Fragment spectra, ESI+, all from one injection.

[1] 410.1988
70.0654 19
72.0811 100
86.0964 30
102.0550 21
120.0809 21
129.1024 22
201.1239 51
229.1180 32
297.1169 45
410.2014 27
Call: Fragments with one fitting formula: 129.1024 C6H13N2O+, 120.0809 C8H10N+, 102.0550 C4H8NO2+, 86.0964 C5H12N+, 72.0811 C4H10N+, 70.0654 C4H8N+. Formula: undetermined. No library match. Retention time: 1.4 min.

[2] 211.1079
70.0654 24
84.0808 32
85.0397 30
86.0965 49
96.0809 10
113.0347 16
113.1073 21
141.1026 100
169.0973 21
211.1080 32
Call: Ion formula probably C10H15N2O3+. Estimated probability 0.51. Retention time: 1.3 min.
Annotated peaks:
- 70.0654 C4H8N+
- 84.0808 C5H10N+
- 85.0397 C3H5N2O+
- 86.0965 C5H12N+
- 96.0809 C6H10N+
- 113.0347 C4H5N2O2+ loss of C6H10O
- 113.1073 C6H13N2+ loss of C4H2O3
- 141.1026 C7H13N2O+ loss of C3H2O2
- 169.0973 C8H13N2O2+ loss of C2H2O
- 211.1080 C10H15N2O3+ (precursor)

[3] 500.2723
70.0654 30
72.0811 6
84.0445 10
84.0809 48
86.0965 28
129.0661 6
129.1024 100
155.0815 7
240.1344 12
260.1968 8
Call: Ion formula probably C22H38N5O8+. Estimated probability 0.79. Retention time: 1.3 min.
Annotated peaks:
- 70.0654 C4H8N+
- 72.0811 C4H10N+
- 84.0445 C4H6NO+
- 84.0809 C5H10N+
- 86.0965 C5H12N+
- 129.0661 C5H9N2O2+
- 129.1024 C6H13N2O+
- 155.0815 C7H11N2O2+
- 240.1344 C11H18N3O3+
- 260.1968 C12H26N3O3+

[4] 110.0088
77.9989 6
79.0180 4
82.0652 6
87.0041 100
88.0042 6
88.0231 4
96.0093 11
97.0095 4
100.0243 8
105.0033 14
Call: Likely magnesium adduct ion: MgC3H4NO2+. Estimated probability 0.94. Retention time: 1.4 min.

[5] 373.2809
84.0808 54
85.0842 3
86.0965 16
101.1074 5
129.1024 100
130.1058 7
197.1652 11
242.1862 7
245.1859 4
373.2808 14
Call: [M+H]+ of C18H36N4O4; a weak lead is Leu-Lys-Leu, CC(C)CC(N)C(=O)NC(CCCCN)C(=O)NC(CC(C)C)C(=O)O or something close to it. Class: Polypeptides. Estimated probability 0.52. Retention time: 1.4 min.
Annotated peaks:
- 84.0808 C5H10N+
- 86.0965 C5H12N+
- 101.1074 C5H13N2+
- 129.1024 C6H13N2O+
- 197.1652 C11H21N2O+
- 242.1862 C12H24N3O2+
- 373.2808 C18H37N4O4+ (precursor)

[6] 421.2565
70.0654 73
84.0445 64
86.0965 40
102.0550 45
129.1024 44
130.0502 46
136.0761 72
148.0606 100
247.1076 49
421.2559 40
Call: C20H33N6O4+; most likely C20H32N6O4 as [M+H]+. No structure assigned. Estimated probability 0.83. Retention time: 1.5 min.
Annotated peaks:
- 70.0654 C4H8N+
- 84.0445 C4H6NO+
- 86.0965 C5H12N+
- 102.0550 C4H8NO2+
- 129.1024 C6H13N2O+
- 130.0502 C5H8NO3+
- 136.0761 C8H10NO+
- 148.0606 C5H10NO4+
- 247.1076 C13H15N2O3+
- 421.2559 C20H33N6O4+ (precursor)
Candidates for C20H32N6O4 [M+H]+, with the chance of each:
- Arg-Val-Phe, CC(C)C(NC(=O)C(N)CCCN=C(N)N)C(=O)NC(Cc1ccccc1)C(=O)O 0.42
- none of these 0.58

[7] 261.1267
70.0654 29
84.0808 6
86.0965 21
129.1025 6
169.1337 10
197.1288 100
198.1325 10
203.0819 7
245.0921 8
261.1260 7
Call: C11H21N2O3S+; most likely C11H20N2O3S as [M+H]+. No structure assigned. Class: Carboxylic acids and derivatives. Estimated probability 0.87. Retention time: 1.4 min.
Annotated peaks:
- 70.0654 C4H8N+
- 84.0808 C5H10N+
- 86.0965 C5H12N+
- 129.1025 C6H13N2O+
- 169.1337 C9H17N2O+ loss of C2H4O2S
- 197.1288 C10H17N2O2+ loss of CH4OS
- 261.1260 C11H21N2O3S+ (precursor)

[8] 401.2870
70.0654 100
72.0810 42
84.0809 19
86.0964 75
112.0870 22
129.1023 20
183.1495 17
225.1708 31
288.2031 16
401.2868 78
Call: [M+H]+ of C18H36N6O4; a weak lead is Arg-Ile-Leu, CCC(C)C(NC(=O)C(N)CCCN=C(N)N)C(=O)NC(CC(C)C)C(=O)O or something close to it. Estimated probability 0.50. Retention time: 1.6 min.
Annotated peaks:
- 70.0654 C4H8N+
- 72.0810 C4H10N+
- 84.0809 C5H10N+
- 86.0964 C5H12N+
- 112.0870 C5H10N3+
- 129.1023 C6H13N2O+
- 183.1495 C10H19N2O+
- 225.1708 C11H21N4O+
- 288.2031 C12H26N5O3+
- 401.2868 C18H37N6O4+ (precursor)

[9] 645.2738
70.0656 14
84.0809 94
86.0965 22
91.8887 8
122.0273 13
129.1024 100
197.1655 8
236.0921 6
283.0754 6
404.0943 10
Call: Ion formula probably C27H45N6O8S2+. Estimated probability 0.62. Retention time: 1.5 min.
Annotated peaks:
- 70.0656 C4H8N+
- 84.0809 C5H10N+
- 86.0965 C5H12N+
- 122.0273 C3H8NO2S+
- 129.1024 C6H13N2O+
- 197.1655 C11H21N2O+
- 236.0921 C12H14NO4+
- 404.0943 C15H22N3O6S2+
Candidates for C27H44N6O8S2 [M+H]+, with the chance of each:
- CCC(C)C(NC(=O)C(N)CCCCN)C(=O)NC(Cc1ccc(O)cc1)C(=O)NC(CSSCC(N)C(=O)O)C(=O)O (in silico) 0.07
- CC(C)CC(NC(=O)C(N)CCCCN)C(=O)NC(Cc1ccc(O)cc1)C(=O)NC(CSSCC(N)C(=O)O)C(=O)O (in silico) 0.04
- none of these 0.89

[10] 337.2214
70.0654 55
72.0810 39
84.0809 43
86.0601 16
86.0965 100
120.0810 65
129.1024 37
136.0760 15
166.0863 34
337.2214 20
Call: Fragments with one fitting formula: 136.0760 C8H10NO+, 129.1024 C6H13N2O+, 120.0810 C8H10N+, 86.0965 C5H12N+, 86.0601 C4H8NO+, 84.0809 C5H10N+, 72.0810 C4H10N+, 70.0654 C4H8N+. Formula: undetermined. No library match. Retention time: 1.5 min.

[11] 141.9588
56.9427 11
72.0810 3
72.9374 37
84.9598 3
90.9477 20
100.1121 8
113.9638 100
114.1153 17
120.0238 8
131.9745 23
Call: Likely inorganic or metal-containing ion. Estimated probability 0.80. Retention time: 1.5 min.

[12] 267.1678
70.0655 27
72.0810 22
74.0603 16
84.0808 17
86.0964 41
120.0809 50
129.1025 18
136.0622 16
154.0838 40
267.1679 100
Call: [M+Na]+ of C12H24N2O3; a weak lead is Leucylleucine, CC(C)CC(N)C(=O)NC(CC(C)C)C(=O)O or something close to it. Class: Carboxylic acids and derivatives. Estimated probability 0.58. Retention time: 1.6 min.
Annotated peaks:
- 70.0655 C4H8N+
- 72.0810 C4H10N+
- 74.0603 C3H8NO+
- 84.0808 C5H10N+
- 86.0964 C5H12N+
- 120.0809 C8H10N+
- 129.1025 C6H13N2O+
- 154.0838 C6H13NNaO2+
- 267.1679 C12H24N2NaO3+ (precursor)
Candidates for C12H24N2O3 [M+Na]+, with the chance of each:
- Isoleucylisoleucine, CCC(C)C(N)C(=O)NC(C(=O)O)C(C)CC 0.06
- H-Ile-Leu-OH, CCC(C)C(N)C(=O)NC(CC(C)C)C(=O)O 0.04
- Leucylleucine, CC(C)CC(N)C(=O)NC(CC(C)C)C(=O)O 0.04
- none of these 0.86

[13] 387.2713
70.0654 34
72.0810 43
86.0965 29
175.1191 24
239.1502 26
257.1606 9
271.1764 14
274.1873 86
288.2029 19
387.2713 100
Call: C17H35N6O4+; most likely C17H34N6O4 as [M+H]+. No structure assigned. Class: Polypeptides. Estimated probability 1.00. Retention time: 1.3 min.
Annotated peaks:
- 70.0654 C4H8N+
- 72.0810 C4H10N+
- 86.0965 C5H12N+
- 175.1191 C6H15N4O2+
- 239.1502 C11H19N4O2+
- 257.1606 C11H21N4O3+
- 271.1764 C12H23N4O3+
- 274.1873 C11H24N5O3+
- 288.2029 C12H26N5O3+ loss of C5H9NO
- 387.2713 C17H35N6O4+ (precursor)
Candidates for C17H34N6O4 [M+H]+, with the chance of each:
- Val-Arg-Ile, CCC(C)C(NC(=O)C(CCCN=C(N)N)NC(=O)C(N)C(C)C)C(=O)O 0.10
- Val-Arg-Leu, CC(C)CC(NC(=O)C(CCCN=C(N)N)NC(=O)C(N)C(C)C)C(=O)O 0.09
- none of these 0.81

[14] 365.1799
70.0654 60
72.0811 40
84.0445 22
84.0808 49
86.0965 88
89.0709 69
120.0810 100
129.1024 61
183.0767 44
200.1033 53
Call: C17H25N4O5+; most likely C17H24N4O5 as [M+H]+. No structure assigned. Estimated probability 0.90. Retention time: 1.4 min.
Annotated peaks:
- 70.0654 C4H8N+
- 72.0811 C4H10N+
- 84.0445 C4H6NO+
- 84.0808 C5H10N+
- 86.0965 C5H12N+
- 89.0709 C3H9N2O+
- 120.0810 C8H10N+
- 129.1024 C6H13N2O+
- 183.0767 C8H11N2O3+
- 200.1033 C8H14N3O3+
Candidates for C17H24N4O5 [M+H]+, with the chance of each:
- Ala-Gln-Phe, CC(N)C(=O)NC(CCC(N)=O)C(=O)NC(Cc1ccccc1)C(=O)O 0.49
- none of these 0.51

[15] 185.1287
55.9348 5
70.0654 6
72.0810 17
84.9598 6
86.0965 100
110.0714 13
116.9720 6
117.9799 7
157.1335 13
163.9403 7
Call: C9H17N2O2+; most likely C9H16N2O2 as [M+H]+. No structure assigned. Class: Carboxylic acids and derivatives. Estimated probability 0.82. Retention time: 1.3 min.
Annotated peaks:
- 70.0654 C4H8N+
- 72.0810 C4H10N+
- 86.0965 C5H12N+ loss of C4H5NO2
- 157.1335 C8H17N2O+ loss of CO

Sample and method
Organism or sample type: Neisseria mucosa
MS platform: Q Exactive
Preparation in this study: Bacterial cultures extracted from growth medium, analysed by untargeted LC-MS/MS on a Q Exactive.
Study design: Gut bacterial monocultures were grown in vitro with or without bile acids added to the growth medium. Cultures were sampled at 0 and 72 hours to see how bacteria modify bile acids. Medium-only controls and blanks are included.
Strain: G000186165 | Neisseria mucosa C102
Treatment: no bile acids (control)
Time: 72 h
Material: bacterial culture
Title: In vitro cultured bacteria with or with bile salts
